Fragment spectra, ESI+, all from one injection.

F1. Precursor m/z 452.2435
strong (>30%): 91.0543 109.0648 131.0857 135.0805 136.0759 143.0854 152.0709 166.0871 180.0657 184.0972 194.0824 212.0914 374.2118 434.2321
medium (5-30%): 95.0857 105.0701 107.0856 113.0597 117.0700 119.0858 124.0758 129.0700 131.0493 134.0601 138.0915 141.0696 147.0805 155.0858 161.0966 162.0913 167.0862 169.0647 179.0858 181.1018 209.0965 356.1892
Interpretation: Tentative composition C27H34NO5+. RT = 309 s.
Peak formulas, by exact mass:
- 434.2321 C27H32NO4+
- 374.2118 C25H28NO2+
- 212.0914 C10H14NO4+
- 209.0965 C15H13O+
- 184.0972 C9H14NO3+
- 181.1018 C14H13+
- 180.0657 C9H10NO3+
- 179.0858 C14H11+
- 169.0647 C12H9O+
- 167.0862 C13H11+
- 166.0871 C9H12NO2+
- 162.0913 C10H12NO+
- 161.0966 C11H13O+
- 155.0858 C12H11+
- 152.0709 C8H10NO2+
- 147.0805 C10H11O+
- 143.0854 C11H11+
- 141.0696 C11H9+
- 138.0915 C8H12NO+
- 136.0759 C8H10NO+
- 135.0805 C9H11O+
- 134.0601 C8H8NO+
- 131.0857 C10H11+
- 131.0493 C9H7O+
- 129.0700 C10H9+
- 124.0758 C7H10NO+
- 119.0858 C9H11+
- 117.0700 C9H9+
- 113.0597 C6H9O2+
- 109.0648 C7H9O+
- 107.0856 C8H11+
- 105.0701 C8H9+
- 95.0857 C7H11+
- 91.0543 C7H7+

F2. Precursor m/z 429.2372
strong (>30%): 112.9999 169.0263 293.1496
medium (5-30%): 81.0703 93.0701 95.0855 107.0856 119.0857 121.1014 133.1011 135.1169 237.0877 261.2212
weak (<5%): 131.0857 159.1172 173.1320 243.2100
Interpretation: By mass alone: 135.1169 C10H15+, 133.1011 C10H13+, 121.1014 C9H13+, 119.0857 C9H11+, 107.0856 C8H11+, 95.0855 C7H11+, 93.0701 C7H9+, 81.0703 C6H9+. No confident formula. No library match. RT = 303 s

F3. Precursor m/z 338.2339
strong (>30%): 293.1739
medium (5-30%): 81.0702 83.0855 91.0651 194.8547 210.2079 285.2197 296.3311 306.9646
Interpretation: Composition C19H32NO4+; not identified further. A better scan would help confirm this. RT = 317 s.
Peak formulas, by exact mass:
- 293.1739 C17H25O4+
- 83.0855 C6H11+
- 81.0702 C6H9+

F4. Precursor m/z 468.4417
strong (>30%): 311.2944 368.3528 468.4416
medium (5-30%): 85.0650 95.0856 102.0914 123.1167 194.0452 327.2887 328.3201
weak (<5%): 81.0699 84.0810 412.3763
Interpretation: [M+H]+ of C29H57NO3; a weak lead is CCCCCCCCCCCCCCCCCC(=O)OCCN1C(C)(C)CC(O)CC1(C)C or something close to it. Likely class: Fatty Acyls. RT = 311 s.
Candidates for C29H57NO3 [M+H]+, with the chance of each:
- CCCCCCCCCCCCCCCCCC(=O)OCCN1C(C)(C)CC(O)CC1(C)C 0.69
- none of these 0.31
Peak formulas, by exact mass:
- 468.4416 precursor
- 368.3528 C23H46NO2+
- 328.3201 C20H42NO2+
- 327.2887 C20H39O3+
- 311.2944 C20H39O2+
- 123.1167 C9H15+
- 102.0914 C5H12NO+
- 95.0856 C7H11+
- 85.0650 C5H9O+
- 81.0699 C6H9+

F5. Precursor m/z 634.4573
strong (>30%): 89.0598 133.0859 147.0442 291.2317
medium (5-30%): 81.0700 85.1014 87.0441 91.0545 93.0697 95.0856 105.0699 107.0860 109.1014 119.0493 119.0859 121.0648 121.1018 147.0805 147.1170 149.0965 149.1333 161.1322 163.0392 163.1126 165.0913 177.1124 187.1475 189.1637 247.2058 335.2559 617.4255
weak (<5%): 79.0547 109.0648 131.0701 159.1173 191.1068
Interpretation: By mass alone: 161.1322 C12H17+, 149.0965 C10H13O+, 147.1170 C11H15+, 133.0859 C6H13O3+, 121.1018 C9H13+, 121.0648 C8H9O+, 119.0859 C9H11+, 109.1014 C8H13+, 107.0860 C8H11+, 105.0699 C8H9+, 95.0856 C7H11+, 93.0697 C7H9+, 91.0545 C7H7+, 89.0598 C4H9O2+, 87.0441 C4H7O2+, 85.1014 C6H13+, 81.0700 C6H9+. Often a marker: 133.0859 (polyethylene glycol unit), 89.0598 (polyethylene glycol unit); isomers are possible. No confident formula. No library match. RT = 321 s

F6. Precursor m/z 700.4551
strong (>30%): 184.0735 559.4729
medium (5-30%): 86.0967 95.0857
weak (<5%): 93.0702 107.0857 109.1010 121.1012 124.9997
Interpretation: Likely the lipid PS O-31:4 (C37H66NO9P, [M+H]+). RT = 325 s.
Peak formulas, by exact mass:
- 559.4729 C36H63O4+
- 184.0735 C5H15NO4P+
- 95.0857 C7H11+
- 86.0967 C5H12N+

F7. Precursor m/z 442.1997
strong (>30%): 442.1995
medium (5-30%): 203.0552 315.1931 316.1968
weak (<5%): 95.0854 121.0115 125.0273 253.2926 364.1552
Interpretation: Formula candidates: C16H38NNaO7PS+, score 0.69. Under C16H38NNaO7PS+: fragments: 364.1552 C12H31NO7PS+, 315.1931 C13H32O6P+, 125.0273 C3H9O3S+, 121.0115 C7H5S+, 95.0854 C7H11+. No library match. RT = 304 s

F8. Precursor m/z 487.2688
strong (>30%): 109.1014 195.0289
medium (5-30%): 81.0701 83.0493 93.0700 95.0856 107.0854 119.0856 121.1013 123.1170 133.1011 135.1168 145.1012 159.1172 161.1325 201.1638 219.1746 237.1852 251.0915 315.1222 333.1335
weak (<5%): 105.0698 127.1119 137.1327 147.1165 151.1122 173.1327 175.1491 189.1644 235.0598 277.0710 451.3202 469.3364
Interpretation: [M+H]+ of C28H38O7; a weak lead is Macrocarpal N, CC(=O)CCC1C(C2C(=O)CCC2(C)C(CC(C)C)c2c(O)c(C=O)c(O)c(C=O)c2O)C1(C)C or something close to it. Likely class: Prenol lipids. RT = 325 s.
Candidates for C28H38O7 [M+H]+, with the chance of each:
- Macrocarpal N, CC(=O)CCC1C(C2C(=O)CCC2(C)C(CC(C)C)c2c(O)c(C=O)c(O)c(C=O)c2O)C1(C)C 0.27
- none of these 0.73
Peak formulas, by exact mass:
- 333.1335 C18H21O6+
- 315.1222 C18H19O5+
- 251.0915 C13H15O5+
- 237.1852 C15H25O2+
- 219.1746 C15H23O+
- 201.1638 C15H21+
- 195.0289 C9H7O5+
- 173.1327 C13H17+
- 161.1325 C12H17+
- 159.1172 C12H15+
- 145.1012 C11H13+
- 135.1168 C10H15+
- 133.1011 C10H13+
- 127.1119 C8H15O+
- 123.1170 C9H15+
- 121.1013 C9H13+
- 119.0856 C9H11+
- 109.1014 C8H13+
- 107.0854 C8H11+
- 95.0856 C7H11+
- 93.0700 C7H9+
- 83.0493 C5H7O+
- 81.0701 C6H9+

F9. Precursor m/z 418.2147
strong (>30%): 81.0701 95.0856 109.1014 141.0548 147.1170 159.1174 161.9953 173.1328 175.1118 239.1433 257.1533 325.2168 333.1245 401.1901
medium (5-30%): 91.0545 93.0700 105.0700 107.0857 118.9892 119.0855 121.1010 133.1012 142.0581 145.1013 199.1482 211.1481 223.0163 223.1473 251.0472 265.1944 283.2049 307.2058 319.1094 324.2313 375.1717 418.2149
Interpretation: By mass alone: 173.1328 C13H17+, 159.1174 C12H15+, 147.1170 C11H15+, 145.1013 C11H13+, 141.0548 C7H9O3+, 133.1012 C10H13+, 121.1010 C9H13+, 119.0855 C9H11+, 109.1014 C8H13+, 107.0857 C8H11+, 105.0700 C8H9+, 95.0856 C7H11+, 93.0700 C7H9+, 91.0545 C7H7+, 81.0701 C6H9+. Often a marker: 91.0545 (benzyl or tropylium); isomers are possible. Formula candidates: C24H33ClNO3+, score 0.11. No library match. RT = 330 s

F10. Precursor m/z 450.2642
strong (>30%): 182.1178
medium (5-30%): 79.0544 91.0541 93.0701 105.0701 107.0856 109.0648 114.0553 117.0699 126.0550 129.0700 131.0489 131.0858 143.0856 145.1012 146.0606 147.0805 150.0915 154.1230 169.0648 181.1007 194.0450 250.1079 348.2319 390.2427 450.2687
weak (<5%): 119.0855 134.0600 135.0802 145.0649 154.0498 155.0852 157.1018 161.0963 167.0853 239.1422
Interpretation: Tentative composition C28H36NO4+. RT = 319 s.
Peak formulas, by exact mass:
- 450.2687 precursor
- 390.2427 C26H32NO2+
- 348.2319 C24H30NO+
- 250.1079 C13H16NO4+
- 194.0450 C9H8NO4+
- 182.1178 C10H16NO2+
- 181.1007 C14H13+
- 169.0648 C12H9O+
- 157.1018 C12H13+
- 154.1230 C9H16NO+
- 150.0915 C9H12NO+
- 147.0805 C10H11O+
- 146.0606 C9H8NO+
- 145.1012 C11H13+
- 143.0856 C11H11+
- 134.0600 C8H8NO+
- 131.0858 C10H11+
- 131.0489 C9H7O+
- 129.0700 C10H9+
- 126.0550 C6H8NO2+
- 119.0855 C9H11+
- 117.0699 C9H9+
- 114.0553 C5H8NO2+
- 109.0648 C7H9O+
- 107.0856 C8H11+
- 105.0701 C8H9+
- 93.0701 C7H9+
- 91.0541 C7H7+
- 79.0544 C6H7+

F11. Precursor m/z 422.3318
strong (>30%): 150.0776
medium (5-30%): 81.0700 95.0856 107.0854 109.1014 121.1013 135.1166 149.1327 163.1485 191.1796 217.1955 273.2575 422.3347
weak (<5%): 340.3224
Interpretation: By mass alone: 163.1485 C12H19+, 150.0776 C6H8N5+, 149.1327 C11H17+, 135.1166 C10H15+, 121.1013 C9H13+, 109.1014 C8H13+, 107.0854 C8H11+, 95.0856 C7H11+, 81.0700 C6H9+. No confident formula. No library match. RT = 314 s

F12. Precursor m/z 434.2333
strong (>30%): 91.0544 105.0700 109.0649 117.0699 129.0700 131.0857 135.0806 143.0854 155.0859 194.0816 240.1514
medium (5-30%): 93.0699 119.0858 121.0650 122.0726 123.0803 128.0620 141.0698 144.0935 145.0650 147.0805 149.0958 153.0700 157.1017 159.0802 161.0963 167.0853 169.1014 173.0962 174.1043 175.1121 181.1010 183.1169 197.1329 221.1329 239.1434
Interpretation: Tentative composition C27H32NO4+. This ion alone may not settle the call. RT = 308 s.
Peak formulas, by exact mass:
- 240.1514 C17H20O+•
- 239.1434 C17H19O+
- 221.1329 C17H17+
- 197.1329 C15H17+
- 194.0816 C10H12NO3+
- 183.1169 C14H15+
- 181.1010 C14H13+
- 175.1121 C12H15O+
- 174.1043 C12H14O+•
- 173.0962 C12H13O+
- 169.1014 C13H13+
- 167.0853 C13H11+
- 161.0963 C11H13O+
- 159.0802 C11H11O+
- 157.1017 C12H13+
- 155.0859 C12H11+
- 153.0700 C12H9+
- 149.0958 C10H13O+
- 147.0805 C10H11O+
- 145.0650 C10H9O+
- 144.0935 C11H12+•
- 143.0854 C11H11+
- 141.0698 C11H9+
- 135.0806 C9H11O+
- 131.0857 C10H11+
- 129.0700 C10H9+
- 128.0620 C10H8+•
- 123.0803 C8H11O+
- 122.0726 C8H10O+•
- 121.0650 C8H9O+
- 119.0858 C9H11+
- 117.0699 C9H9+
- 109.0649 C7H9O+
- 105.0700 C8H9+
- 93.0699 C7H9+
- 91.0544 C7H7+

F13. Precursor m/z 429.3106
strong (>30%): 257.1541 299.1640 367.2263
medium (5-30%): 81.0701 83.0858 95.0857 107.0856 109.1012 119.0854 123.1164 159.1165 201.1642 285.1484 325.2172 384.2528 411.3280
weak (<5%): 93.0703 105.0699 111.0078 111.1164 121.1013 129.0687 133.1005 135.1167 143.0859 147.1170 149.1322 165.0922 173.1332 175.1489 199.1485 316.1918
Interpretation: Mass differences fit C2H7N to 384.2528. By mass alone: 159.1165 C12H15+, 123.1164 C9H15+, 119.0854 C9H11+, 109.1012 C8H13+, 107.0856 C8H11+, 95.0857 C7H11+, 83.0858 C6H11+, 81.0701 C6H9+. Formula candidates: C26H41N2O3+, score 0.26. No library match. RT = 326 s

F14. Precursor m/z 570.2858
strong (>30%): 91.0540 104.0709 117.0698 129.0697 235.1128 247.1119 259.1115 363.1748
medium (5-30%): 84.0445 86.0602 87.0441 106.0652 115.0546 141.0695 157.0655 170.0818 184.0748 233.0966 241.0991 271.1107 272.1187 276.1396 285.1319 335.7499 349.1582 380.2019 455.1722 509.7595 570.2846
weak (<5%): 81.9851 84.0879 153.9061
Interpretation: Formula candidates: C35H40NO6+, score 0.62. Under C35H40NO6+: fragments: 380.2019 C27H26NO+, 363.1748 C27H23O+, 349.1582 C26H21O+, 276.1396 C19H18NO+, 259.1115 C19H15O+, 247.1119 C18H15O+, 235.1128 C17H15O+, 233.0966 C17H13O+, 170.0818 C8H12NO3+, 157.0655 C11H9O+, 141.0695 C11H9+, 129.0697 C10H9+, 117.0698 C9H9+, 115.0546 C9H7+, 106.0652 C7H8N+, 104.0709 C4H10NO2+, 91.0540 C7H7+, 87.0441 C4H7O2+, 86.0602 C4H8NO+, 84.0445 C4H6NO+. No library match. RT = 310 s

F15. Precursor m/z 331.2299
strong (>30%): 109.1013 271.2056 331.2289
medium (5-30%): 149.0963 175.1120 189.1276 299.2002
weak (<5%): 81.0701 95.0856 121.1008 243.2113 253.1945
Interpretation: By mass alone: 109.1013 C8H13+. No confident formula. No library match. RT = 327 s

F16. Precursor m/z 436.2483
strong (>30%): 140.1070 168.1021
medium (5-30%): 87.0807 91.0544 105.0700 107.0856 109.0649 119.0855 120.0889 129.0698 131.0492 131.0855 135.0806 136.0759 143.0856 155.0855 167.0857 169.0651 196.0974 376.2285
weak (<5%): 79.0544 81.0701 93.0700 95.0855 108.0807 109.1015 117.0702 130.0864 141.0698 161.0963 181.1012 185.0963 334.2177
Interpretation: Tentative composition C27H34NO4+. RT = 315 s.
Peak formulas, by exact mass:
- 376.2285 C25H30NO2+
- 196.0974 C10H14NO3+
- 181.1012 C14H13+
- 169.0651 C12H9O+
- 168.1021 C9H14NO2+
- 167.0857 C13H11+
- 155.0855 C12H11+
- 143.0856 C11H11+
- 140.1070 C8H14NO+
- 136.0759 C8H10NO+
- 135.0806 C9H11O+
- 131.0855 C10H11+
- 131.0492 C9H7O+
- 129.0698 C10H9+
- 119.0855 C9H11+
- 109.0649 C7H9O+
- 108.0807 C7H10N+
- 107.0856 C8H11+
- 105.0700 C8H9+
- 93.0700 C7H9+
- 91.0544 C7H7+
- 87.0807 C5H11O+
- 79.0544 C6H7+

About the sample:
Organism or sample type: Cucumis melo
MS platform: Q Exactive
Treatment: Bacillus FZB42
Material: root
Data set: bacterized plants
Keywords: Bacterized plants
MassIVE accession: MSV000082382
